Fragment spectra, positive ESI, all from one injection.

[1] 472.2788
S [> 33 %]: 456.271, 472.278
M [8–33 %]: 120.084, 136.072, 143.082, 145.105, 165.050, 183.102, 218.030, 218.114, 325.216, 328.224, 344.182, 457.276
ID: Best ion formula, uncertain: C29H39NNaO3+. Another ion of the same compound would help confirm this. RT = 455 s

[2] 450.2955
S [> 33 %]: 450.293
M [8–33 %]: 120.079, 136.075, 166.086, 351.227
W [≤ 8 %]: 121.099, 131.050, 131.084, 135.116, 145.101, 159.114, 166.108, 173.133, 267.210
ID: Probably FA 22:6 amide of valine, C27H41NO3, as [M+Na]+. Another ion of the same compound would help confirm this. RT = 460 s

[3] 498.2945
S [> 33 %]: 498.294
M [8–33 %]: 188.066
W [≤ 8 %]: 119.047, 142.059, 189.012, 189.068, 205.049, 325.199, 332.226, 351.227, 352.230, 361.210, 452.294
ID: Tentatively the lipid FA 22:6 amide of phenylalanine (C31H41NO3, [M+Na]+). Another ion of the same compound would help confirm this. RT = 471 s

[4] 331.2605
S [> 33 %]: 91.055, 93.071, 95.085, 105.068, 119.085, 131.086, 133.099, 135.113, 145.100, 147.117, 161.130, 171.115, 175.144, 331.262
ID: Best ion formula, uncertain: C22H35O2+. A better scan would help confirm this. RT = 478 s

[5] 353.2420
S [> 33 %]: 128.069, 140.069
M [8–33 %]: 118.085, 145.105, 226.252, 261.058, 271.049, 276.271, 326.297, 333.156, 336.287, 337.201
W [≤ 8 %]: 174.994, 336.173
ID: Composition C22H34NaO2+; not identified further. Another ion of the same compound would help confirm this. Some main peaks are unassigned, so the spectrum may be mixed. RT = 479 s

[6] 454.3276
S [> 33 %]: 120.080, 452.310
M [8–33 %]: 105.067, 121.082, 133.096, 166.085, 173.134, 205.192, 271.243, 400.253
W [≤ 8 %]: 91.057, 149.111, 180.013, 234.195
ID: Fragments: 271.243 C20H31+, 205.192 C15H25+, 166.085 C9H12NO2+, 120.080 C8H10N+. Ion C29H44NO3+, likely [M+H]+ of C29H43NO3; structure open. Likely class: Carboxylic acids and derivatives. RT = 497 s

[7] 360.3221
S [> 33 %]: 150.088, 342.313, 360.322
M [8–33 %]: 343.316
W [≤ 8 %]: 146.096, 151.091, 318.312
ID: Mass differences fit H2O to 342.313. Fragments with one fitting formula: 146.096 C10H12N+. Formula: undetermined. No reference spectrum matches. RT = 525 s

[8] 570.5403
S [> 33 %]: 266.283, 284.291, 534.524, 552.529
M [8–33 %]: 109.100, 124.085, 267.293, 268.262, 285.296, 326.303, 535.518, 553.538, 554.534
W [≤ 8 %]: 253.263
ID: Mass differences fit H2O to 552.529. Fragments: 552.529 C35H70NO3+, 284.291 C18H38NO+. Tentatively the lipid Cer 35:0;O3 (C35H71NO4, [M+H]+). RT = 616 s

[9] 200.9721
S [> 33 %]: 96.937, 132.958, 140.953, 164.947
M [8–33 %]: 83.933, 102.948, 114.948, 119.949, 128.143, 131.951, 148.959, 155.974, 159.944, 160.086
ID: Reads as inorganic or metal-containing ion. A better scan would help confirm this. RT = 730 s

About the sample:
Organism: Mus musculus
Instrument: impact
Material: caecum tissue
Extract: methanol-water (1:1)
Health: healthy
Method: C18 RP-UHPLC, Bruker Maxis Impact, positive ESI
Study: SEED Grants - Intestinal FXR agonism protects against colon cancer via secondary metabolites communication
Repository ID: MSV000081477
